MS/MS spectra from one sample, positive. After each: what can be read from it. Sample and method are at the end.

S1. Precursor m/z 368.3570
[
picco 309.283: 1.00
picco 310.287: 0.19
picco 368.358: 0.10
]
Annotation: Ion C23H46NO2+, likely [M]+ of C23H46NO2; structure open. Observed at 472 s.
Peak assignments: 368.358: C23H46NO2+ (precursor) | 309.283: C20H37O2+ loss of C3H9N

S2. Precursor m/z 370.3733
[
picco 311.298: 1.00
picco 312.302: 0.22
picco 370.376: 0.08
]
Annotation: [M]+ of C23H48NO2; probably Choline stearate, CCCCCCCCCCCCCCCCCC(=O)OCC[N+](C)(C)C or a near isomer. Class: Organonitrogen compounds. Observed at 511 s.
Peak assignments: 311.298: C20H39O2+ loss of C3H9N
Ranked candidates for C23H48NO2 [M]+: Choline stearate, CCCCCCCCCCCCCCCCCC(=O)OCC[N+](C)(C)C, p=80% | other, p=20%

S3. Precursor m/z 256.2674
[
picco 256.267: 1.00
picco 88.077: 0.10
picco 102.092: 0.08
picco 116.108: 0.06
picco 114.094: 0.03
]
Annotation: [M+H]+ of C16H33NO; a weak lead is Palmitamide, CCCCCCCCCCCCCCCC(N)=O or something close to it. Observed at 498 s.
Peak assignments: 256.267: C16H34NO+ (precursor) | 116.108: C6H14NO+ | 102.092: C5H12NO+ | 88.077: C4H10NO+
Ranked candidates for C16H33NO [M+H]+: Palmitamide, CCCCCCCCCCCCCCCC(N)=O, p=49% | N-methylpentadecanamide, CCCCCCCCCCCCCCC(=O)NC, p=5% | other, p=46%

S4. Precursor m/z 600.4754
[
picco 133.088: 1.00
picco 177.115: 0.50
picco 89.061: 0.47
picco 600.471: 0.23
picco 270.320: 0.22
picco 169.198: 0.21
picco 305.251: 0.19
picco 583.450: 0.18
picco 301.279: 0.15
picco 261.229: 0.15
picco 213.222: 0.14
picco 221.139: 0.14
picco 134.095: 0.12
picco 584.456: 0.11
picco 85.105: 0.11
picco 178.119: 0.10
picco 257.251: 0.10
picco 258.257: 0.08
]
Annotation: Tentative composition C30H66NO10+. A better scan would help confirm this. Observed at 468 s.
Peak assignments: 600.471: C30H66NO10+ (precursor) | 583.450: C30H63O10+ loss of NH3 | 305.251: C20H33O2+ | 270.320: C18H40N+ | 257.251: C16H33O2+ | 221.139: C10H21O5+ | 213.222: C14H29O+ | 177.115: C8H17O4+ | 133.088: C6H13O3+ | 89.061: C4H9O2+

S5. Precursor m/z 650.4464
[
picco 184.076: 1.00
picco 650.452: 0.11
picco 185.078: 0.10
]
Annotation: Likely the lipid PC 25:1;O (C33H64NO9P, [M+H]+). Observed at 482 s.

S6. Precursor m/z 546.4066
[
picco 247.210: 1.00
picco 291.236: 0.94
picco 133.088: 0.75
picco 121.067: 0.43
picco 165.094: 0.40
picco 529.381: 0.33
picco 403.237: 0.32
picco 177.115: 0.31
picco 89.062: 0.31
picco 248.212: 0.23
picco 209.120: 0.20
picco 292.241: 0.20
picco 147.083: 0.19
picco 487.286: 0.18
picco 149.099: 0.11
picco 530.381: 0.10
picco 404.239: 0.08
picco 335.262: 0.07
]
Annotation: Tentative composition C29H56NO8+. A better scan would help confirm this. Observed at 456 s.
Peak assignments: 529.381: C29H53O8+ loss of NH3 | 403.237: C20H35O8+ | 291.236: C19H31O2+ | 247.210: C17H27O+ | 209.120: C12H17O3+ | 121.067: C8H9O+

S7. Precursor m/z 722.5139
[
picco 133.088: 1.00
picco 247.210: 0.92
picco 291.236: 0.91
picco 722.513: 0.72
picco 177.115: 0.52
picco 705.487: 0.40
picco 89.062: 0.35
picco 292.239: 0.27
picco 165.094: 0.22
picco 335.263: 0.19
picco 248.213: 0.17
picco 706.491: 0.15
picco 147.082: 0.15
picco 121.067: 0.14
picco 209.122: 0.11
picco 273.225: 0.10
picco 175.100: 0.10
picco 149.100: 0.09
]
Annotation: Tentative composition C37H72NO12+. A better scan would help confirm this. Observed at 456 s.
Peak assignments: 722.513: C37H72NO12+ (precursor) | 705.487: C37H69O12+ loss of NH3 | 291.236: C19H31O2+ | 273.225: C19H29O+ | 247.210: C17H27O+ | 165.094: C10H13O2+ | 147.082: C10H11O+ | 133.088: C6H13O3+ | 89.062: C4H9O2+

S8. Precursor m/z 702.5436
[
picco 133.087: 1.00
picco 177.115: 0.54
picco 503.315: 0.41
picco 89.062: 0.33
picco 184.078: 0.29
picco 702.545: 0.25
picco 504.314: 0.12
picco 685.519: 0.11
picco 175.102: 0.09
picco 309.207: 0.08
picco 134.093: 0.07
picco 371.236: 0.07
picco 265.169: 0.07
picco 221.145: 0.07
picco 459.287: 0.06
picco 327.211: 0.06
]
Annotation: Tentative composition C35H76NO12+. Observed at 482 s.
Peak assignments: 702.545: C35H76NO12+ (precursor) | 685.519: C35H73O12+ loss of NH3 | 503.315: C22H47O12+ | 459.287: C20H43O11+ | 327.211: C25H27+ | 309.207: C18H29O4+ | 184.078: C12H10NO+ | 177.115: C8H17O4+ | 133.087: C6H13O3+ | 89.062: C4H9O2+

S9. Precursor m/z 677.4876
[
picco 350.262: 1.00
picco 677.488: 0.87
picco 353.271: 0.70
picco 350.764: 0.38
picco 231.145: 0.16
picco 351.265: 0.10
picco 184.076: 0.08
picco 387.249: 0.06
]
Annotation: Ion C34H70NaO11+, likely [M+Na]+ of C34H70O11; structure open. This ion alone may not settle the call. Observed at 505 s.

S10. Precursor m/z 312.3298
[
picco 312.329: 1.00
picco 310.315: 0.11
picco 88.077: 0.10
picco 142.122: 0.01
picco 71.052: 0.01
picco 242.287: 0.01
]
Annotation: Ion C20H42NO+, likely [M+H]+ of C20H41NO; structure open. Observed at 563 s.

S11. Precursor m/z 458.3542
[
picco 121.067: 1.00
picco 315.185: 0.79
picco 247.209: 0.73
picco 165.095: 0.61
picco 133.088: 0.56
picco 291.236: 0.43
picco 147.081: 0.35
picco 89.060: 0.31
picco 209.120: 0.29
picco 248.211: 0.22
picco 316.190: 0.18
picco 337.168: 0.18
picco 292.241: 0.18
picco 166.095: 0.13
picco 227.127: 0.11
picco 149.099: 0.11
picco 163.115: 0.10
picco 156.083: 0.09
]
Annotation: Ion C25H48NO6+, likely [M+NH4]+ of C25H44O6; structure open. A better scan would help confirm this. Observed at 459 s.
Peak assignments: 315.185: C16H27O6+ | 247.209: C17H27O+ | 227.127: C12H19O4+ | 209.120: C12H17O3+ | 156.083: C11H10N+ | 147.081: C10H11O+ | 121.067: C8H9O+
Ranked candidates for C25H44O6 [M+NH4]+: CCCCCCC(C)(C)c1ccc(OCCOCCOCCOCCOCCO)cc1, p=23% | CCCCCCCCCc1ccc(OCCOCCOCCOCCOCCO)cc1, p=11% | other, p=66%

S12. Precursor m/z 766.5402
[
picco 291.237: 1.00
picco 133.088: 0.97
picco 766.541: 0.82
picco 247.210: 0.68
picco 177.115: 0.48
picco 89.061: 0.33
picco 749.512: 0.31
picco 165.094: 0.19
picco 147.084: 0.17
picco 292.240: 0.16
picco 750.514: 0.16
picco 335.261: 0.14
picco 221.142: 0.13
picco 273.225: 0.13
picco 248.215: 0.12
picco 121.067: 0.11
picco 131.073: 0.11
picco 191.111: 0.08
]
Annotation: Tentative composition C39H76NO13+. Observed at 454 s.
Peak assignments: 766.541: C39H76NO13+ (precursor) | 749.512: C39H73O13+ loss of NH3 | 335.261: C21H35O3+ | 291.237: C19H31O2+ | 273.225: C19H29O+ | 133.088: C6H13O3+ | 131.073: C6H11O3+ | 121.067: C8H9O+ | 89.061: C4H9O2+

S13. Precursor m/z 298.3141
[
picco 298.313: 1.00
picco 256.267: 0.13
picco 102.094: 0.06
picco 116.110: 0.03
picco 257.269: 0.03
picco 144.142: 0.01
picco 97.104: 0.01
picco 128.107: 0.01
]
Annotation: Ion C19H40NO+, likely [M+H]+ of C19H39NO; structure open. Observed at 554 s.
Peak assignments: 298.313: C19H40NO+ (precursor) | 256.267: C16H34NO+ loss of C3H6 | 128.107: C7H14NO+ | 102.094: C5H12NO+
Ranked candidates for C19H39NO [M+H]+: Hexadecanoic acid propylamide, CCCCCCCCCCCCCCCC(=O)NCCC, p=15% | Palmitoylisopropylamide, CCCCCCCCCCCCCCCC(=O)NC(C)C, p=9% | other, p=76%

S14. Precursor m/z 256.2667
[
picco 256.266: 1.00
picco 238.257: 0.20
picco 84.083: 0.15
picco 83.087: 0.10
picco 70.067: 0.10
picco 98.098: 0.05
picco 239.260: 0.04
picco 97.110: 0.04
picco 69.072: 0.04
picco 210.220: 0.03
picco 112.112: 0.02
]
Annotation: Ion C16H34NO+, likely [M+H]+ of C16H33NO; structure open. Observed at 553 s.
Peak assignments: 256.266: C16H34NO+ (precursor) | 112.112: C7H14N+ | 98.098: C6H12N+ | 84.083: C5H10N+ | 83.087: C6H11+ | 70.067: C4H8N+ | 69.072: C5H9+

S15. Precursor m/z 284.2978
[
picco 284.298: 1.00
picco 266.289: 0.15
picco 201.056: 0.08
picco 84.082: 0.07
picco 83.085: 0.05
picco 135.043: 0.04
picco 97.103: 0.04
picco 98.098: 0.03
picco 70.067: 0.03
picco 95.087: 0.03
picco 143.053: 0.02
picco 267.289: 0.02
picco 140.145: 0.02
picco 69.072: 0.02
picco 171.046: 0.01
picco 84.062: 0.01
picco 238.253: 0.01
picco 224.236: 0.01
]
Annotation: Ion C18H38NO+, likely [M+H]+ of C18H37NO; structure open. Observed at 586 s.

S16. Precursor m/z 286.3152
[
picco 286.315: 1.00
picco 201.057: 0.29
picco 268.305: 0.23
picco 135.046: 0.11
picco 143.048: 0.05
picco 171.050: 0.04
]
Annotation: Tentative composition C18H40NO+. A better scan would help confirm this. Observed at 447 s.

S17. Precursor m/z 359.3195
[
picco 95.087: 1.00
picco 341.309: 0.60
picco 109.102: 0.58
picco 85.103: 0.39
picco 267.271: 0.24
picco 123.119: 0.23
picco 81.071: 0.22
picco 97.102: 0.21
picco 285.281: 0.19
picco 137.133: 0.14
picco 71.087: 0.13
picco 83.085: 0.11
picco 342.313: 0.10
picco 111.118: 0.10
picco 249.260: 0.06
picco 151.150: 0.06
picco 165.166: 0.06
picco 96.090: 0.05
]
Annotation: Likely the lipid MG 18:0 (C21H42O4, [M+H]+). Observed at 546 s.
Peak assignments: 341.309: C21H41O3+ loss of H2O | 285.281: C18H37O2+ loss of C3H6O2 | 267.271: C18H35O+ loss of C3H8O3 | 249.260: C18H33+ | 165.166: C12H21+ | 151.150: C11H19+ | 137.133: C10H17+ | 123.119: C9H15+ | 111.118: C8H15+ | 109.102: C8H13+ | 97.102: C7H13+ | 95.087: C7H11+ | 85.103: C6H13+ | 83.085: C6H11+ | 81.071: C6H9+ | 71.087: C5H11+

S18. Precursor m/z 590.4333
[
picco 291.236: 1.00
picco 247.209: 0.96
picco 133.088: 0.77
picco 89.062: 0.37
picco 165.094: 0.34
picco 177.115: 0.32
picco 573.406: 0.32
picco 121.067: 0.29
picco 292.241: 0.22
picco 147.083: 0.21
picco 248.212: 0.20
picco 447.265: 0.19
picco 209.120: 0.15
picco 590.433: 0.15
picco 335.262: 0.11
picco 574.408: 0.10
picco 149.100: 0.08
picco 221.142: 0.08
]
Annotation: [M+NH4]+ of C31H56O9; a weak lead is CCCCCCCCCc1ccc(OCCOCCOCCOCCOCCOCCOCCOCCO)cc1 or something close to it. A better scan would help confirm this. Observed at 457 s.
Peak assignments: 590.433: C31H60NO9+ (precursor) | 573.406: C31H57O9+ loss of NH3 | 447.265: C22H39O9+ | 291.236: C19H31O2+ | 247.209: C17H27O+ | 221.142: C10H21O5+ | 209.120: C12H17O3+ | 165.094: C10H13O2+ | 147.083: C10H11O+ | 121.067: C8H9O+
Ranked candidates for C31H56O9 [M+NH4]+: CCCCCCC(C)(C)c1ccc(OCCOCCOCCOCCOCCOCCOCCOCCO)cc1, p=17% | CCCCCCCCCc1ccc(OCCOCCOCCOCCOCCOCCOCCOCCO)cc1, p=17% | other, p=66%

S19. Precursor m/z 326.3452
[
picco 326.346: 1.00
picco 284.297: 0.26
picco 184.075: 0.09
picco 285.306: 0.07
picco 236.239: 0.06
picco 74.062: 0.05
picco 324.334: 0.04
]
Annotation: Neutral losses: C3H6 to 284.297. Small ions: 74.062 C3H8NO+. Observed at 588 s.

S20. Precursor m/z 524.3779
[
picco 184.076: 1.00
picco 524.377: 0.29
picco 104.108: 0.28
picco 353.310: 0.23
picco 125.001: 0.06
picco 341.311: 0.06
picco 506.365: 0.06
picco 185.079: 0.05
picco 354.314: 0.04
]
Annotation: Composition C26H55NO7P+; not identified further. Class: Glycerophospholipids. A better scan would help confirm this. Observed at 459 s.
Peak assignments: 524.377: C26H55NO7P+ (precursor) | 506.365: C26H53NO6P+ loss of H2O | 125.001: C2H6O4P+ | 104.108: C5H14NO+

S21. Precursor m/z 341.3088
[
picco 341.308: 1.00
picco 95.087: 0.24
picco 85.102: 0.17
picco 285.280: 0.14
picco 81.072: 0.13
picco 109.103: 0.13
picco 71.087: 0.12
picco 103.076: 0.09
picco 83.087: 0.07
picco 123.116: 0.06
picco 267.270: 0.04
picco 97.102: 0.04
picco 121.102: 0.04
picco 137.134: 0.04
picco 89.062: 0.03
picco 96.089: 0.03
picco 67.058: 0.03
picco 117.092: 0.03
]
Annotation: Likely the lipid MG 18:0 (C21H42O4, [M+H-H2O]+). Observed at 547 s.
Peak assignments: 341.308: C21H41O3+ (precursor) | 285.280: C18H37O2+ loss of C3H4O | 267.270: C18H35O+ loss of C3H6O2 | 137.134: C10H17+ | 123.116: C9H15+ | 121.102: C9H13+ | 117.092: C6H13O2+ | 109.103: C8H13+ | 103.076: C5H11O2+ | 97.102: C7H13+ | 95.087: C7H11+ | 85.102: C6H13+ | 83.087: C6H11+ | 81.072: C6H9+ | 71.087: C5H11+

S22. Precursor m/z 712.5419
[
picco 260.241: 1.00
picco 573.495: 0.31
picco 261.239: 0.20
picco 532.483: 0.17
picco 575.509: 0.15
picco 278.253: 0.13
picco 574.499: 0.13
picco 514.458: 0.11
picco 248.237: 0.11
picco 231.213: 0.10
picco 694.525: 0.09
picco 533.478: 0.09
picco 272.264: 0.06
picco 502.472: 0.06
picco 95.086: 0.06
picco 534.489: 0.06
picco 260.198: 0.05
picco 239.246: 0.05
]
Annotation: Tentatively the lipid HexCer 34:3;O3 (C40H73NO9, [M+H]+). Observed at 574 s.
Peak assignments: 694.525: C40H72NO8+ loss of H2O | 575.509: C37H67O4+ | 573.495: C37H65O4+ | 534.489: C34H64NO3+ | 278.253: C18H32NO+ | 260.241: C18H30N+ | 248.237: C17H30N+ | 231.213: C17H27+ | 95.086: C7H11+

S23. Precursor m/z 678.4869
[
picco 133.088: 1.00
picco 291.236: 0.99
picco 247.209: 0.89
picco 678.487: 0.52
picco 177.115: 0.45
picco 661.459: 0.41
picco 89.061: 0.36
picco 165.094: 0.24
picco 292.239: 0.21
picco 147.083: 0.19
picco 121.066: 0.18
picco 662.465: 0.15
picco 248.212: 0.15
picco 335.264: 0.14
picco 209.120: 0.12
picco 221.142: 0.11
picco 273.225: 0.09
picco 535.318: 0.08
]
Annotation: Tentative composition C35H68NO11+. A better scan would help confirm this. Observed at 455 s.
Peak assignments: 678.487: C35H68NO11+ (precursor) | 661.459: C35H65O11+ loss of NH3 | 535.318: C26H47O11+ | 291.236: C19H31O2+ | 273.225: C19H29O+ | 247.209: C17H27O+ | 209.120: C12H17O3+ | 165.094: C10H13O2+ | 147.083: C10H11O+ | 133.088: C6H13O3+ | 121.066: C8H9O+ | 89.061: C4H9O2+

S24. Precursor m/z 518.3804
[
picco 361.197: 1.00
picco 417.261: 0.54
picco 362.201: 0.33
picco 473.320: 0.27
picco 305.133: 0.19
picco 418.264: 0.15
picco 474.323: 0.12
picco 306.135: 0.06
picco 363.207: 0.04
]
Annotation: Ranked ion formulas (unconfirmed): C38H48N+ (score 0.28, explains 87%). Neutral losses: C2H7N to 473.320. Observed at 587 s.

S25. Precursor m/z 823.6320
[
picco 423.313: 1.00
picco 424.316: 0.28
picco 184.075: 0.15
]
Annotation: Tentative composition C46H88NaO10+. Observed at 565 s.

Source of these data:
Source given for the study: food metagenome
MS platform: maXis
Run details: material: Infant_formula_NFS; method: C18 reverse phase UHPLC, ESI positive, Bruker maXis impact HD; extract: ethanol-water (19:1); setting: solid material, frozen
Dataset: GFOP - Food - Beverage - Data set 1
MassIVE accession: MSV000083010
